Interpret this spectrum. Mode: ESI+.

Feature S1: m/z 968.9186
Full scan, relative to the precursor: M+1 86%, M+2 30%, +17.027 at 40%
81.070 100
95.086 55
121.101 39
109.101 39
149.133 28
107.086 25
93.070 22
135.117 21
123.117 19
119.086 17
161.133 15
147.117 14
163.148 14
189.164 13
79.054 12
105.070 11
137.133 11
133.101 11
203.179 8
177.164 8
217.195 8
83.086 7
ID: Low-mass fragments fit 163.148 C12H19+, 161.133 C12H17+, 149.133 C11H17+, 147.117 C11H15+, 137.133 C10H17+, 135.117 C10H15+, 133.101 C10H13+, 123.117 C9H15+, 119.086 C9H11+, 109.101 C8H13+, 107.086 C8H11+, 105.070 C8H9+, 95.086 C7H11+, 93.070 C7H9+, 83.086 C6H11+, 81.070 C6H9+, 79.054 C6H7+. RT = 722 s Collision energy 30.

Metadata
Organism or sample type: Arabidopsis thaliana
Instrument: Thermo Q Exactive HF hybrid Orbitrap
Sample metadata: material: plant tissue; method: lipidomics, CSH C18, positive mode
Title: Arabidopsis Nit1 knockout metabolomics
